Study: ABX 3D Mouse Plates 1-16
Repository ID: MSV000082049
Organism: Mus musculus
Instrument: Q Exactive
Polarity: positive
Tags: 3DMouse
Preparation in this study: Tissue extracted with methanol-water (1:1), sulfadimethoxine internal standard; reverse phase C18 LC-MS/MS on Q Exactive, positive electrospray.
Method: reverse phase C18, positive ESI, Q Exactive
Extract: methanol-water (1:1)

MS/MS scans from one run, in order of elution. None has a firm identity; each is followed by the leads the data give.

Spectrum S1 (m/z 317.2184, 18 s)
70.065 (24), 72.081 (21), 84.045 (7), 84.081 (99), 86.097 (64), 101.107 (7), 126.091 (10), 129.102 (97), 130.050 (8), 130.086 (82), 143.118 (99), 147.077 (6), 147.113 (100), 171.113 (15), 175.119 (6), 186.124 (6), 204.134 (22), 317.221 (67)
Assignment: [M+H]+ of C14H28N4O4; a weak lead is isoleucylglycyllysine, CCC(C)C(N)C(=O)NCC(=O)NC(CCCCN)C(=O)O or something close to it. Class: Polypeptides. Estimated probability 0.52.
Structure candidates for C14H28N4O4 [M+H]+, most likely first: leucylglycyllysine, CC(C)CC(N)C(=O)NCC(=O)NC(CCCCN)C(=O)O, p=0.09; isoleucylglycyllysine, CCC(C)C(N)C(=O)NCC(=O)NC(CCCCN)C(=O)O, p=0.07; glycylisoleucyllysine, CCC(C)C(NC(=O)CN)C(=O)NC(CCCCN)C(=O)O, p=0.04; not listed, p=0.80
Peak assignments: 70.065 C4H8N+; 72.081 C4H10N+; 84.045 C4H6NO+; 84.081 C5H10N+; 86.097 C5H12N+; 101.107 C5H13N2+; 126.091 C7H12NO+; 129.102 C6H13N2O+; 130.050 C5H8NO3+; 130.086 C6H12NO2+; 143.118 C7H15N2O+; 147.077 C5H11N2O3+; 147.113 C6H15N2O2+; 171.113 C8H15N2O2+; 175.119 C6H15N4O2+; 186.124 C8H16N3O2+; 204.134 C8H18N3O3+; 317.221 C14H29N4O4+ (precursor)

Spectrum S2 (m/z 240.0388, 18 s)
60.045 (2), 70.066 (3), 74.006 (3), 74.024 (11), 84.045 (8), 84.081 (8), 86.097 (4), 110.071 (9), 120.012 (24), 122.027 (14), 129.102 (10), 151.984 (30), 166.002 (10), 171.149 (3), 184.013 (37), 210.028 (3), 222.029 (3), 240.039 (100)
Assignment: Best ion formula, uncertain: C5H16KNO5P+. Another ion of the same compound would help confirm this.

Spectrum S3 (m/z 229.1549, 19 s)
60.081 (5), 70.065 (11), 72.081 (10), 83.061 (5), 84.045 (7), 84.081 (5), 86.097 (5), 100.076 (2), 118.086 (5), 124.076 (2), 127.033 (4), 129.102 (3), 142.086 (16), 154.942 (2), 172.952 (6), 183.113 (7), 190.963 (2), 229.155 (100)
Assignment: Likely Tmap, CC(C(=O)N1CCCC1C(=O)[O-])[N+](C)(C)C (C11H21N2O3, [M]+). Class: Carboxylic acids and derivatives. Estimated probability 0.71.
Structure candidates for C11H20N2O3 [M]+, most likely first: Tmap, CC(C(=O)N1CCCC1C(=O)[O-])[N+](C)(C)C, p=0.71; not listed, p=0.29
Peak assignments: 60.081 C3H10N+ protonated trimethylamine; 70.065 C4H8N+ pyrrolinium (proline/pyrrolidine immonium); 72.081 C4H10N+; 83.061 C4H7N2+; 84.045 C4H6NO+; 84.081 C5H10N+; 86.097 C5H12N+; 100.076 C5H10NO+; 118.086 C5H12NO2+; 124.076 C7H10NO+; 129.102 C6H13N2O+; 142.086 C7H12NO2+ (loss of C4H9NO); 183.113 C9H15N2O2+ (loss of C2H6O); 229.155 C11H21N2O3+ (precursor)
